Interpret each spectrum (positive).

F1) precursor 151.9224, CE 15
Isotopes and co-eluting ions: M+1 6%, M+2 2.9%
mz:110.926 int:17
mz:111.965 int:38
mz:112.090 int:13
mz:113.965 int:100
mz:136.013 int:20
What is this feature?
Likely inorganic or metal-containing ion. A better scan would help confirm this. Retention time: 249 s.

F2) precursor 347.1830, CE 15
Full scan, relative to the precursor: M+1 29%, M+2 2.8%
mz:81.069 int:11 "C6H9+"
mz:93.071 int:25 "C7H9+"
mz:121.064 int:100 "C8H9O+"
mz:122.069 int:14
mz:128.064 int:15
mz:131.086 int:19 "C10H11+"
mz:135.082 int:13
mz:143.089 int:23
mz:145.102 int:14 "C11H13+"
mz:146.071 int:10
mz:147.080 int:27 "C10H11O+"
mz:149.098 int:19
mz:159.117 int:17 "C12H15+ (C8H12O5 lost)"
mz:161.095 int:9
mz:169.099 int:26
mz:183.115 int:11
mz:192.095 int:12
mz:197.128 int:17
mz:201.121 int:19
mz:201.130 int:10
mz:204.836 int:34
mz:215.110 int:9
mz:223.061 int:11 "C11H11O5+ (C9H16 lost)"
mz:227.139 int:12
mz:239.144 int:11 "C17H19O+ (C3H8O4 lost)"
mz:247.154 int:13 "C12H23O5+ (C8H4 lost)"
mz:249.122 int:10
mz:254.125 int:11
mz:257.049 int:11
mz:265.159 int:41 "C19H21O+ (CH6O4 lost)"
mz:285.149 int:12 "C18H21O3+ (C2H6O2 lost)"
mz:287.164 int:9 "C18H23O3+ (C2H4O2 lost)"
mz:311.154 int:15
mz:325.803 int:9
mz:341.272 int:10
mz:347.183 int:23 "C20H27O5+ precursor"
Best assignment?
Likely formula C20H26O5 ([M+H]+, ion C20H27O5+). Retention time: 256 s.
Structure candidates for C20H26O5 [M+H]+, most likely first: Prednienic acid, CC12C=CC(=O)C=C1CCC1C2C(O)CC2(C)C1CCC2(O)C(=O)O, p=0.40; CC12C=CC(=O)C=C1CCC1C2CCC2(C(O)O)C(C(=O)O)CCC12, p=0.08; CC12C=CC(=O)C=C1CCC1C2C(O)CC2(C)C(C(=O)CO)OCC12, p=0.06; not listed, p=0.46

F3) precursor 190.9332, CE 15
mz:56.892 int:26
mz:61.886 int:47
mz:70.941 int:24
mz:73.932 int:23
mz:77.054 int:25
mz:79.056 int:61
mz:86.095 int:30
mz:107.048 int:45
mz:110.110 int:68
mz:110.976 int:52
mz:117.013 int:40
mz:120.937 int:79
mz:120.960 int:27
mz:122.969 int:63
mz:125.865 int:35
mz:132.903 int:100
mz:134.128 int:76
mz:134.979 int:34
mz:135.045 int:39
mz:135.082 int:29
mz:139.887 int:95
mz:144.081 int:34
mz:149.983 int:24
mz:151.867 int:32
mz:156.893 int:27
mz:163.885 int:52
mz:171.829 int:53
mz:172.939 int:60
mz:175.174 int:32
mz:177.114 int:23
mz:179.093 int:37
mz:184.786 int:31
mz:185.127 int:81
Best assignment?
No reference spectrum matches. Formula: undetermined. Retention time: 279 s.

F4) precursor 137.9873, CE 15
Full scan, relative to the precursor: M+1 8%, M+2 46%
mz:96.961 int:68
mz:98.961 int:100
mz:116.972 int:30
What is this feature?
Likely inorganic or metal-containing ion. Retention time: 251 s.

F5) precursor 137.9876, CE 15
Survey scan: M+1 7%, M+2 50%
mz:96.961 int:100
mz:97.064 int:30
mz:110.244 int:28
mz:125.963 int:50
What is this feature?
Likely inorganic or metal-containing ion. A better scan would help confirm this. Retention time: 283 s.

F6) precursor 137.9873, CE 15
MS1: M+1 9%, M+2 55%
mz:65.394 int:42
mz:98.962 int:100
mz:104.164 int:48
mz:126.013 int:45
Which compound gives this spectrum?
Likely inorganic or metal-containing ion. A better scan would help confirm this. Retention time: 243 s.

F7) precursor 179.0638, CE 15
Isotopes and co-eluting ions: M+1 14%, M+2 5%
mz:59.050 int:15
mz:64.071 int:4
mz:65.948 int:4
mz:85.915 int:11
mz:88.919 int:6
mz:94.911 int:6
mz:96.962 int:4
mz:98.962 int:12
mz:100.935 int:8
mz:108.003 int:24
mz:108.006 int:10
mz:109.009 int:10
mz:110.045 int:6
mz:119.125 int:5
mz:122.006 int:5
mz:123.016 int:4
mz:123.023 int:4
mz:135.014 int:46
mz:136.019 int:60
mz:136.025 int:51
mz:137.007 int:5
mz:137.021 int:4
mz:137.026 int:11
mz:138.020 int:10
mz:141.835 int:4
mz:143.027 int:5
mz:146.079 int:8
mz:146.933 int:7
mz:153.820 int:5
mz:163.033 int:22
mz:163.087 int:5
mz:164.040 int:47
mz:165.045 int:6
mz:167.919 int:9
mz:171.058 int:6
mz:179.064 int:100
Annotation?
Ion formula C9H11N2S+; adduct and structure open. A better scan would help confirm this. Retention time: 262 s.

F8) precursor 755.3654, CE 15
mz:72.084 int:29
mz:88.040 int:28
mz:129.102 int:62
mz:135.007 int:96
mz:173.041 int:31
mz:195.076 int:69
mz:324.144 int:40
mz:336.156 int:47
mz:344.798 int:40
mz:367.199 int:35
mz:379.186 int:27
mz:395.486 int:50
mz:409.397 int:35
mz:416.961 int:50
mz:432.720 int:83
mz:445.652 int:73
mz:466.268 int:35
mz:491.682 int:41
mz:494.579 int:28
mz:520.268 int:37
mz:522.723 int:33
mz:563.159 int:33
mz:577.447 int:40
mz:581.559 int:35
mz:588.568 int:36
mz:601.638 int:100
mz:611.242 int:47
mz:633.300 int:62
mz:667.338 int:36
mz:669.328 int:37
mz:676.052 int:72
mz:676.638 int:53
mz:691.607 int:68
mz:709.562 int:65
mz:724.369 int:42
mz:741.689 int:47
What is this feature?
Likely multiply charged ion. Another ion of the same compound would help confirm this. The spectrum may be mixed. Retention time: 260 s.

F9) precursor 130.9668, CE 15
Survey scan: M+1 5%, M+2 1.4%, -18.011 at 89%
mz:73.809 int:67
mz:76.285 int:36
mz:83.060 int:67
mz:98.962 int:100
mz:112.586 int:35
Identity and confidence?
Likely inorganic or metal-containing ion. A better scan would help confirm this. Retention time: 272 s.

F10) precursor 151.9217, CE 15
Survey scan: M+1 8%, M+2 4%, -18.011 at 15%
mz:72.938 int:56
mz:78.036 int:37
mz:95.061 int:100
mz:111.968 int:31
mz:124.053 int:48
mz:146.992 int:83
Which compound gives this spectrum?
Likely inorganic or metal-containing ion. A better scan would help confirm this. Retention time: 273 s.

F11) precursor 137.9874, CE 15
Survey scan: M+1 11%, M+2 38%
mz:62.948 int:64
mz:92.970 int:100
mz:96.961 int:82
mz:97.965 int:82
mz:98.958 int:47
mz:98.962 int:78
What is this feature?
Likely inorganic or metal-containing ion. A better scan would help confirm this. Retention time: 274 s.

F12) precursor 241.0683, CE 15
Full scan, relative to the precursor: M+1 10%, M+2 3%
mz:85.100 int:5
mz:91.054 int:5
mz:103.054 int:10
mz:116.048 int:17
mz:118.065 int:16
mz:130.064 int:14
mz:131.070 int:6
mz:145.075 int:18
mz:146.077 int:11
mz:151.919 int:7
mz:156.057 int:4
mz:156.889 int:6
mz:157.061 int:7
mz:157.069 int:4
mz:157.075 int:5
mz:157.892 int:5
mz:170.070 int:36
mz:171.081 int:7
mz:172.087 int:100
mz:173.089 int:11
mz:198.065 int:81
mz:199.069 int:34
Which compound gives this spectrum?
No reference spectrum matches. Formula: undetermined. Retention time: 253 s.

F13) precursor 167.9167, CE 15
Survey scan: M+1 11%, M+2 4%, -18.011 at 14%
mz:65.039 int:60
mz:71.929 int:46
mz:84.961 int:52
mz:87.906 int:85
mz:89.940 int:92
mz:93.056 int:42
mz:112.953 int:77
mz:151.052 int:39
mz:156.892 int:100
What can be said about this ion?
Likely inorganic or metal-containing ion. A better scan would help confirm this. Retention time: 280 s.

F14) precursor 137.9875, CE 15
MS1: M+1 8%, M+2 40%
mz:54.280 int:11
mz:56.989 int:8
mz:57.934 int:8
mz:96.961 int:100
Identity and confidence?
Likely inorganic or metal-containing ion. A better scan would help confirm this. Retention time: 260 s.

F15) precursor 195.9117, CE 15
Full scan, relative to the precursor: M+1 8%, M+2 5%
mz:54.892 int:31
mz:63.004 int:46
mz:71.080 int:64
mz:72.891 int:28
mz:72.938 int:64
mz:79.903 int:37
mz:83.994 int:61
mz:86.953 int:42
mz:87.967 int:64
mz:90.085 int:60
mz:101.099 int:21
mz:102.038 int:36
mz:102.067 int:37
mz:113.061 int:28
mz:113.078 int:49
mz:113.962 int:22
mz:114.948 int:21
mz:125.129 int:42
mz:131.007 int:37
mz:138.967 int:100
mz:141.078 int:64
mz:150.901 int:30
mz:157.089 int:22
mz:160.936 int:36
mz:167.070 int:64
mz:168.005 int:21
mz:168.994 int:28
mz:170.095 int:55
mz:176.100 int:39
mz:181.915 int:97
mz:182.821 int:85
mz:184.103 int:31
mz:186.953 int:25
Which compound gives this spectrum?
Likely inorganic or metal-containing ion. A better scan would help confirm this. Retention time: 266 s.

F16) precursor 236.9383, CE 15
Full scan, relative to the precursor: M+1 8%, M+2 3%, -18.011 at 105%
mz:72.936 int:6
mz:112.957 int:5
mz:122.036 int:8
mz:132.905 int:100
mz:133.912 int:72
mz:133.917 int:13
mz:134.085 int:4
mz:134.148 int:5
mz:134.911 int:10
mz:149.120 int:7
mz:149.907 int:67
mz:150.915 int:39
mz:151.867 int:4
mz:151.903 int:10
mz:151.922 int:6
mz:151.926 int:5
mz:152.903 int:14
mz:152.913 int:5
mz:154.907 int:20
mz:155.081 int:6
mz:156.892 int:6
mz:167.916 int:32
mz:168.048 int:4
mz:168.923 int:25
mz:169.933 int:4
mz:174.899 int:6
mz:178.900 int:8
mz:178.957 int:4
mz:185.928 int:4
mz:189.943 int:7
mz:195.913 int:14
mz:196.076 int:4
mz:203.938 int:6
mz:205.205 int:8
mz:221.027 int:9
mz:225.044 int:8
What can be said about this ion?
Likely inorganic or metal-containing ion. Retention time: 277 s.

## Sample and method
Acquired on: Waters SYNAPT G2-S
